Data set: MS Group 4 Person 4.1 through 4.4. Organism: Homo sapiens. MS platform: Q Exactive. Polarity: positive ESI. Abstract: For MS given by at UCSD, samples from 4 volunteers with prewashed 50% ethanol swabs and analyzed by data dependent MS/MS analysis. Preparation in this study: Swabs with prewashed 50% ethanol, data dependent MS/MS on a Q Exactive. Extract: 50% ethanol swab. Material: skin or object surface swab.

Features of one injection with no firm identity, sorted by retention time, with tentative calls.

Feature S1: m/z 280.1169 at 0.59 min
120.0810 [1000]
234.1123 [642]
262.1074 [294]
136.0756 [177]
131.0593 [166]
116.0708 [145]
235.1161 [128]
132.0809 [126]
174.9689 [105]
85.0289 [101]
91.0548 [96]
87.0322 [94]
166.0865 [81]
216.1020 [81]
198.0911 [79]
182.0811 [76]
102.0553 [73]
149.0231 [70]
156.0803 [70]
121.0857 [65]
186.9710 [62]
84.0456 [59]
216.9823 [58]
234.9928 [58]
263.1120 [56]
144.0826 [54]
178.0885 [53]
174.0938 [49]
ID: Best ion formula, uncertain: C14H18NO5+.
Fragment ions: 85.0289: C4H5O2+; 91.0548: C7H7+; 102.0553: C4H8NO2+; 116.0708: C5H10NO2+; 120.0810: C8H10N+; 132.0809: C9H10N+; 136.0756: C8H10NO+; 149.0231: C8H5O3+; 156.0803: C11H10N+; 166.0865: C9H12NO2+; 182.0811: C9H12NO3+ (loss of C5H6O2); 198.0911: C13H12NO+ (loss of CH6O4); 216.1020: C13H14NO2+ (loss of CH2O2 + H2O); 234.1123: C13H16NO3+ (loss of CH2O2); 262.1074: C14H16NO4+ (loss of H2O)

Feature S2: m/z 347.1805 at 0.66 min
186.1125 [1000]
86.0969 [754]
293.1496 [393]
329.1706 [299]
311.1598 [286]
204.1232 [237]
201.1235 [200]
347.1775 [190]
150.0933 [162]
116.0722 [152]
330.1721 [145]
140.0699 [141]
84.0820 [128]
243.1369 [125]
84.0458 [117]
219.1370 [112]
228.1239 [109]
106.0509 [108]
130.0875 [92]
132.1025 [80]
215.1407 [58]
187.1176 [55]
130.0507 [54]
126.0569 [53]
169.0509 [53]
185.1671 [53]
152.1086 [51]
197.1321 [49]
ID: C15H27N2O7+; most likely C15H26N2O7 as [M+H]+. No structure assigned.
Fragment ions: 86.0969: C5H12N+; 106.0509: C3H8NO3+; 130.0507: C5H8NO3+; 132.1025: C6H14NO2+; 140.0699: C7H10NO2+; 186.1125: C9H16NO3+; 201.1235: C9H17N2O3+; 204.1232: C9H18NO4+; 228.1239: C11H18NO4+; 293.1496: C15H21N2O4+ (loss of 3 H2O); 311.1598: C15H23N2O5+ (loss of 2 H2O); 329.1706: C15H25N2O6+ (loss of H2O); 347.1775: C15H27N2O7+ precursor

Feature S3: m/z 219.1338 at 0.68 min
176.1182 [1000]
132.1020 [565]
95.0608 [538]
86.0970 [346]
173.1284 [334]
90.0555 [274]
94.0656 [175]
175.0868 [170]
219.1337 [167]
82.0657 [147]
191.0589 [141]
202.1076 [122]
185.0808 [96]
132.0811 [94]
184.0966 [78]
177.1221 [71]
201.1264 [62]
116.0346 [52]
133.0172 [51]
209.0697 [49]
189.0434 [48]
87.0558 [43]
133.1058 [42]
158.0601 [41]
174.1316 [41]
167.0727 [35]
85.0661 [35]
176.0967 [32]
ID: Composition C9H19N2O4+; not identified further.
Fragment ions: 82.0657: C5H8N+; 86.0970: C5H12N+; 87.0558: C3H7N2O+; 90.0555: C3H8NO2+; 94.0656: C6H8N+; 95.0608: C5H7N2+; 116.0346: C4H6NO3+; 132.1020: C6H14NO2+ (loss of C3H5NO2); 173.1284: C8H17N2O2+ (loss of CH2O2); 184.0966: C9H14NO3+ (loss of H2O + NH3); 202.1076: C9H16NO4+ (loss of NH3); 219.1337: C9H19N2O4+ precursor

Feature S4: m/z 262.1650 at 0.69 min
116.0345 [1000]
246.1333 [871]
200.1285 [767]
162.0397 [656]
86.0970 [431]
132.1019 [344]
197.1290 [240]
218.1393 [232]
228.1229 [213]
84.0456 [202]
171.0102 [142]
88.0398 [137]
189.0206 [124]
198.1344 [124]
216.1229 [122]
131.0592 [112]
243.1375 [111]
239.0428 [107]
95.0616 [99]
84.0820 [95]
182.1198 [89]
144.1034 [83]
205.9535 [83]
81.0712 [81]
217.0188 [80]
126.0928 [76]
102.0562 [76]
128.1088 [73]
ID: Mass differences fit C2H6O to 216.1229. Ranked ion formulas (unconfirmed): C12H24NO5+ (64% of fragment height). Assuming C12H24NO5+: peaks explained: 246.1333 C11H20NO5+, 228.1229 C11H18NO4+, 218.1393 C10H20NO4+, 216.1229 C10H18NO4+, 200.1285 C10H18NO3+, 162.0397 C5H8NO5+, 132.1019 C6H14NO2+, 116.0345 C4H6NO3+, 88.0398 C3H6NO2+, 86.0970 C5H12N+. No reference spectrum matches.

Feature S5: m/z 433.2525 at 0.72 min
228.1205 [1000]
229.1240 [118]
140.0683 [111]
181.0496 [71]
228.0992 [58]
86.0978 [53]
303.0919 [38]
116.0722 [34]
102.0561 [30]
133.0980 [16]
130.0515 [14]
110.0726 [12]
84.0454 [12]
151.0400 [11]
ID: [2M+Na]+ of C9H19NO4, probably Dexpanthenol, CC(C)(CO)C(O)C(=O)NCCCO. Another ion of the same compound would help confirm this.
Fragment ions: 140.0683: C5H11NNaO2+; 181.0496: C9H9O4+; 228.1205: C9H19NNaO4+

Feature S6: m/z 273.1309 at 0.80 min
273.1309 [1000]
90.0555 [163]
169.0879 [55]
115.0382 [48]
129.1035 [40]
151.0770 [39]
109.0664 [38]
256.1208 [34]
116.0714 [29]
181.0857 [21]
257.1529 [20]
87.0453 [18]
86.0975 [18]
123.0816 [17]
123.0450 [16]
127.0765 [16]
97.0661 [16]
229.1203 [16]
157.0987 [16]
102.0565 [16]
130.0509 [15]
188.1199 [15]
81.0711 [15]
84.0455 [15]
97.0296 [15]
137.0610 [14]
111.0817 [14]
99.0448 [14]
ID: Small ions: 90.0555 C3H8NO2+. Formula: undetermined. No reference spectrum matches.

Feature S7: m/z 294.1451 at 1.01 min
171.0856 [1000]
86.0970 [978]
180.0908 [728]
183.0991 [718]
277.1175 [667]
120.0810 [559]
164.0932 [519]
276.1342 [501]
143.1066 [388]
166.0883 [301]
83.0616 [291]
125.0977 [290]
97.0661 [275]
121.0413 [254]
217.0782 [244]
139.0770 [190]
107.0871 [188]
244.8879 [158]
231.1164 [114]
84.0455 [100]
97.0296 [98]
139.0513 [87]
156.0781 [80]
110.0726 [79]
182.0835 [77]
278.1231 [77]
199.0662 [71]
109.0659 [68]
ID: Mass differences fit H2O to 276.1342. Small ions: 164.0932 C7H10N5+, 143.1066 C8H15O2+, 120.0810 C8H10N+, 86.0970 C5H12N+. Formula: undetermined. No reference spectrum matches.

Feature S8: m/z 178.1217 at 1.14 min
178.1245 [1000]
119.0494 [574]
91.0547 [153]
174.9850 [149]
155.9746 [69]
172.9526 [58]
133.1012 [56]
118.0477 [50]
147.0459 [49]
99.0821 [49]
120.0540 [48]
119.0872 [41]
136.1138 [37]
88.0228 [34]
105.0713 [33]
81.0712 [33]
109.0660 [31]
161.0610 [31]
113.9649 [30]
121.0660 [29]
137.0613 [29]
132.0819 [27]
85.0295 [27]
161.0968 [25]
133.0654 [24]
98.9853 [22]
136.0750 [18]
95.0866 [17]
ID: Mass differences fit C3H9N to 119.0494. Small ions: 133.1012 C10H13+, 91.0547 C7H7+. Formula: undetermined. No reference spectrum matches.

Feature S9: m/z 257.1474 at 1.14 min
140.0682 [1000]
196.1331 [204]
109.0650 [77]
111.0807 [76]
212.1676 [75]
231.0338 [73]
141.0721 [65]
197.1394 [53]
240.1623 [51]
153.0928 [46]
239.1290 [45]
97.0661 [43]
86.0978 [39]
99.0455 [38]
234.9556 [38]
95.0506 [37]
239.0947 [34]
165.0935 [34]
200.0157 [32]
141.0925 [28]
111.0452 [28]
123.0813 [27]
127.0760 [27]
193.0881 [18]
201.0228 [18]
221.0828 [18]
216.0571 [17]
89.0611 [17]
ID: Composition C10H22N2NaO4+; not identified further. This scan alone may not settle the call.
Fragment ions: 109.0650: C7H9O+; 111.0807: C7H11O+; 140.0682: C5H11NNaO2+

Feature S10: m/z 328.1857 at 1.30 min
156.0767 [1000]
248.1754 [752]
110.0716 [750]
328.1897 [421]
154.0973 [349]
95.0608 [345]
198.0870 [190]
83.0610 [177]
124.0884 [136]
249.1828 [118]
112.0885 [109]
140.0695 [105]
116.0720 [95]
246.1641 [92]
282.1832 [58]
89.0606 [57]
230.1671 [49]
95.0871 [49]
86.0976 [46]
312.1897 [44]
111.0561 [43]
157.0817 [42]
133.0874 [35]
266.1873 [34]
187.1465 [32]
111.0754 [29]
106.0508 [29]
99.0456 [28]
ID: Small ions: 156.0767 C6H10N3O2+, 154.0973 C7H12N3O+, 110.0716 C5H8N3+, 95.0608 C5H7N2+, 83.0610 C4H7N2+. Ranked ion formulas (unconfirmed): C15H26N3O5+ (70% of fragment height). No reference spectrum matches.

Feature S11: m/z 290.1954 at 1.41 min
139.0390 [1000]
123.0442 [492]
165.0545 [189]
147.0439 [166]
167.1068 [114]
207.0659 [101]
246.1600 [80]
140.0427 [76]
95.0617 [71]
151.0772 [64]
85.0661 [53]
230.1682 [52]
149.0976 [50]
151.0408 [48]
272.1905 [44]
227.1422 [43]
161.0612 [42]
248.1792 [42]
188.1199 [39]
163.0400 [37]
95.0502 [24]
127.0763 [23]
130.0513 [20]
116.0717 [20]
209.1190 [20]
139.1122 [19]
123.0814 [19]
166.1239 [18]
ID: Formula: undetermined. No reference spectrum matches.

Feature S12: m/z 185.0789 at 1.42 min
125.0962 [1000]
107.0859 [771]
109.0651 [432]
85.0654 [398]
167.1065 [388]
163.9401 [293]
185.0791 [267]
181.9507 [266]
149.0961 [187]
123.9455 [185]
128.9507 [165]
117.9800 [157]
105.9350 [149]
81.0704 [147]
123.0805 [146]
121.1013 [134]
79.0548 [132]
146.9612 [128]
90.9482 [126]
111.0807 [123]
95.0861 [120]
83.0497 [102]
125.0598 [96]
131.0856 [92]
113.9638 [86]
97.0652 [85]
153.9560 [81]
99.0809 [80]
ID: Small ions: 123.0805 C8H11O+, 99.0809 C6H11O+, 85.0654 C5H9O+. Formula: undetermined. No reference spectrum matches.

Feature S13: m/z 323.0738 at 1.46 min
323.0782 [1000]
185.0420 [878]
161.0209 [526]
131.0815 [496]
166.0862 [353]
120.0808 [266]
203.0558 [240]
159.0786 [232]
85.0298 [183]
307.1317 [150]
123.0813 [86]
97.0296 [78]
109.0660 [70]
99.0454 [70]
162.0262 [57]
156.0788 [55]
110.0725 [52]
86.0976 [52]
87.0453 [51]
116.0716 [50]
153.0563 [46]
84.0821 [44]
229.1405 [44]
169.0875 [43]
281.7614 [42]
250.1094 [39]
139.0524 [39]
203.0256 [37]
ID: Mass differences fit C6H10O5 to 161.0209. Small ions: 131.0815 C5H11N2O2+, 120.0808 C8H10N+. Formula: undetermined. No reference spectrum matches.

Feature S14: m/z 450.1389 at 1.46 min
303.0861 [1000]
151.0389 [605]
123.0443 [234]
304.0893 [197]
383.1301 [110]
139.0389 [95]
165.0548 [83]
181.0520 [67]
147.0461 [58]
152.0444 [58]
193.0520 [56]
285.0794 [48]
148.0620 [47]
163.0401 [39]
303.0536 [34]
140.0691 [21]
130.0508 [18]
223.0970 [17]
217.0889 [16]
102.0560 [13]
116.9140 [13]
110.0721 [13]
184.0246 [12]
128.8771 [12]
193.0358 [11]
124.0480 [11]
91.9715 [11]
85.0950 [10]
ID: Best ion formula, uncertain: C21H24NO10+.
Fragment ions: 123.0443: C7H7O2+; 139.0389: C7H7O3+; 151.0389: C8H7O3+; 165.0548: C9H9O3+; 303.0861: C16H15O6+

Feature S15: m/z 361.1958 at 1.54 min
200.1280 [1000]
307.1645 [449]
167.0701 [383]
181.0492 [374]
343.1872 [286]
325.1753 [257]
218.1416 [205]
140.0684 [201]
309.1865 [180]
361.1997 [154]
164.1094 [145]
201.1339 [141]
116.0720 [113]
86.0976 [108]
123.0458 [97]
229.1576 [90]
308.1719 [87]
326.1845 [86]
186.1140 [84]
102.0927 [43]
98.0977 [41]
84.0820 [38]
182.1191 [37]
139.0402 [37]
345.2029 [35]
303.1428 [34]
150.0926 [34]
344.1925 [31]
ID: Best ion formula, uncertain: C16H29N2O7+.
Fragment ions: 167.0701: C9H11O3+; 181.0492: C9H9O4+; 200.1280: C10H18NO3+; 218.1416: C13H18N2O+•; 307.1645: C16H23N2O4+ (loss of 3 H2O); 308.1719: C13H26NO7+ (loss of C3H3N); 325.1753: C16H25N2O5+ (loss of 2 H2O); 343.1872: C16H27N2O6+ (loss of H2O); 361.1997: C16H29N2O7+ precursor

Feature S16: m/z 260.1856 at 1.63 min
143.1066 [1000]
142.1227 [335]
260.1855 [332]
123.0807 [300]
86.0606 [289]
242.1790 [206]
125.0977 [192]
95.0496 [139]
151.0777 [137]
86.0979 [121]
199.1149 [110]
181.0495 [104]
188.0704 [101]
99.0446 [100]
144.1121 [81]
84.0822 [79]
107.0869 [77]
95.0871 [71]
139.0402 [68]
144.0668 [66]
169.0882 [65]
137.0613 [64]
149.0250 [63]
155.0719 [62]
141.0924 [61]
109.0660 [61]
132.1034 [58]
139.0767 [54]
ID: Best ion formula, uncertain: C13H26NO4+. This spectrum alone may not be enough to confirm it.
Fragment ions: 86.0606: C4H8NO+; 95.0496: C6H7O+; 99.0446: C5H7O2+; 123.0807: C8H11O+; 142.1227: C8H16NO+; 143.1066: C8H15O2+; 260.1855: C13H26NO4+ precursor

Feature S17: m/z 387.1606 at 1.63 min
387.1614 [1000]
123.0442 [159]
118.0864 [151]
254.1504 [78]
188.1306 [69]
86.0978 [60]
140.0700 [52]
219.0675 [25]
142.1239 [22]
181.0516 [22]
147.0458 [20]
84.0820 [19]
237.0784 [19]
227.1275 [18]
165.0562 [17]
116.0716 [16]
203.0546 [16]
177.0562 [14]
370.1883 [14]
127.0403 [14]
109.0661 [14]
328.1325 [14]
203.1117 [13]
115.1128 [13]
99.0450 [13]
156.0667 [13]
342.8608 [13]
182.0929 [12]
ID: Small ions: 123.0442 C7H7O2+, 118.0864 C5H12NO2+. Formula: undetermined. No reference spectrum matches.

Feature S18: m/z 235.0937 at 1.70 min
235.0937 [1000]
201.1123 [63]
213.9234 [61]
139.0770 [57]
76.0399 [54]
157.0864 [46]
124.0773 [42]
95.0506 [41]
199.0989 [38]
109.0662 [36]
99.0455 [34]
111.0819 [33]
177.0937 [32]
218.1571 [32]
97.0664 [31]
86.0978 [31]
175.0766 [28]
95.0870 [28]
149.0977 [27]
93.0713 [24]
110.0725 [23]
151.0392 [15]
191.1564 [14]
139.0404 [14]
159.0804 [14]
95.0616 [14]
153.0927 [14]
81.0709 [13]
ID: Small ions: 157.0864 C8H13O3+, 76.0399 C2H6NO2+. Formula: undetermined. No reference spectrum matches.

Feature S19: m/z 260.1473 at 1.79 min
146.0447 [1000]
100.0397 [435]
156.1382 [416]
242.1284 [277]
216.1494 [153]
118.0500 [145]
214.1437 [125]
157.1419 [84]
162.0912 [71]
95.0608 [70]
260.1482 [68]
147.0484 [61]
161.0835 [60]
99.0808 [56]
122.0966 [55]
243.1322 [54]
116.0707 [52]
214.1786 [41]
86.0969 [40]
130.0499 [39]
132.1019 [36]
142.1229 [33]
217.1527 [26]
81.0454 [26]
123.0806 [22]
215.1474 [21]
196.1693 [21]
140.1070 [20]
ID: Small ions: 156.1382 C9H18NO+, 122.0966 C8H12N+, 95.0608 C5H7N2+. Formula: undetermined. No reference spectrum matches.
